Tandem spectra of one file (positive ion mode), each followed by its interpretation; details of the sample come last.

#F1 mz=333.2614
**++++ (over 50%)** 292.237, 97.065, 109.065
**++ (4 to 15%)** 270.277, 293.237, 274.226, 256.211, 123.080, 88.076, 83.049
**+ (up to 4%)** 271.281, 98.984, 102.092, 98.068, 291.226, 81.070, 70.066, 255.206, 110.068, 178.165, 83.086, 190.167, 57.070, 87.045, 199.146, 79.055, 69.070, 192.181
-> By mass alone: 109.065 C7H9O+, 97.065 C6H9O+.

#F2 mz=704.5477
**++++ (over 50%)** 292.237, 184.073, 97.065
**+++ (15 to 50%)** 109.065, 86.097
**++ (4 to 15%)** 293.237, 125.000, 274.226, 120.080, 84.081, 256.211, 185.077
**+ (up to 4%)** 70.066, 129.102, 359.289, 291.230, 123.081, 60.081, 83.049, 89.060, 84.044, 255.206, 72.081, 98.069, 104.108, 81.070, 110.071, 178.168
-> By mass alone: 109.065 C7H9O+, 97.065 C6H9O+, 86.097 C5H12N+.

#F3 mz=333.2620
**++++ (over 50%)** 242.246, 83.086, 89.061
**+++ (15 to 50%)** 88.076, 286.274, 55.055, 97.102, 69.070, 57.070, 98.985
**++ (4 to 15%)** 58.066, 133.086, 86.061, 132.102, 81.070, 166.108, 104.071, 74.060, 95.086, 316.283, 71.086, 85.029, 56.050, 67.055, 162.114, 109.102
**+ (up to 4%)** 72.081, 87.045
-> Best ion formula, uncertain: C18H37O5+. This scan alone may not settle the call.

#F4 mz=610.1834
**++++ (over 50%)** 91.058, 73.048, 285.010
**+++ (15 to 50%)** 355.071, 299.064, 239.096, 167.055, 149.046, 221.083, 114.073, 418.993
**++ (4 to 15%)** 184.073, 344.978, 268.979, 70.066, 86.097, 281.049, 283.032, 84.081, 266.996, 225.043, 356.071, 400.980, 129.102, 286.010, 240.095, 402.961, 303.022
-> Reads as siloxane background ion.

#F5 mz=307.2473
**++++ (over 50%)** 76.022, 83.086 [C6H11+], 89.060 [C4H9O2+]
**+++ (15 to 50%)** 162.021, 84.045, 55.055 [C4H7+], 151.096 [C6H15O4+], 69.070 [C5H9+], 130.050, 179.047, 57.071 [C4H9+], 97.101 [C7H13+], 116.017, 121.028
**++ (4 to 15%)** 144.011, 95.086 [C7H11+], 133.086 [C6H13O3+], 285.010, 87.045 [C4H7O2+], 142.033, 81.070 [C6H9+], 233.057, 136.062, 58.996, 156.146, 155.143 [C10H19O+], 307.245, 109.100
-> C16H35O5+; most likely C16H34O5 as [M+H]+. No structure assigned.
Structure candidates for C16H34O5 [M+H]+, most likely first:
- 11% 10-[2-[2-(2-hydroxyethoxy)ethoxy]ethoxy]decan-1-ol, OCCCCCCCCCCOCCOCCOCCO (in silico)
- 7% 1-[2-[2-(2-hydroxyethoxy)ethoxy]ethoxy]decan-2-ol, CCCCCCCCC(O)COCCOCCOCCO
- 82% not listed

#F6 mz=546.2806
**++++ (over 50%)** 184.073 [C9H12O4+•], 88.040 [C3H6NO2+], 104.107 [C5H14NO+], 86.097 [C5H12N+]
**+++ (15 to 50%)** 81.071 [C6H9+], 95.086 [C7H11+], 98.984 [H4O4P+], 70.066 [C4H8N+], 67.055 [C5H7+], 93.070 [C7H9+], 59.050 [C3H7O+], 91.054 [C7H7+], 119.086 [C9H11+], 79.055 [C6H7+], 121.101 [C9H13+], 69.070 [C5H9+], 105.070 [C8H9+], 76.022, 106.050 [C3H8NO3+], 146.981 [C3HNO6+•], 60.045 [C2H6NO+], 124.999 [C2H6O4P+], 107.086 [C8H11+], 84.082 [C5H10N+]
**++ (4 to 15%)** 55.055 [C4H7+], 60.081 [C3H10N+], 72.081 [C4H10N+], 129.055 [C6H9O3+]
-> A weak lead: LPS 20:4, C26H44NO9P, [M+H]+.

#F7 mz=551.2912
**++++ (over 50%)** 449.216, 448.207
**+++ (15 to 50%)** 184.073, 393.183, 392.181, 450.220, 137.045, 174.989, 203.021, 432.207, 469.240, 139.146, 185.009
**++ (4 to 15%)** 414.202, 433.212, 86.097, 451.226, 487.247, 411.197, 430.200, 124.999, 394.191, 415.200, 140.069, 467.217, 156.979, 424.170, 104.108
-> By mass alone: 104.108 C5H14NO+, 86.097 C5H12N+.

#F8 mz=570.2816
**++++ (over 50%)** 88.040 [C3H6NO2+], 184.073 [C9H12O4+•], 98.984 [H4O4P+], 86.097 [C5H12N+], 67.055 [C5H7+], 104.107 [C5H14NO+]
**+++ (15 to 50%)** 91.054 [C7H7+], 70.066 [C4H8N+], 79.055 [C6H7+], 81.071 [C6H9+], 106.050 [C3H8NO3+], 93.070 [C7H9+], 84.081 [C5H10N+], 95.086 [C7H11+], 131.085, 145.102 [C11H13+], 105.070 [C8H9+], 136.062, 60.045 [C2H6NO+], 72.081 [C4H10N+], 385.278, 119.086 [C9H11+], 69.070 [C5H9+], 129.070 [C10H9+], 117.070 [C9H9+], 120.082 [C8H10N+]
**++ (4 to 15%)** 133.101 [C10H13+], 107.086 [C8H11+]
-> A weak lead: LPS 22:6, C28H44NO9P, [M+H]+.

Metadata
Species named by the depositors: Rattus norvegicus
MS platform: Thermo Q Exactive HF-X Orbitrap
Run details: method: positive ion mode, reversed phase HSS T3; material: Rat H9C2 cell line; chromatography: Reversed phase; ACQUITY UPLC HSS T3 (100 x 2.1mm,1.8um)
Title: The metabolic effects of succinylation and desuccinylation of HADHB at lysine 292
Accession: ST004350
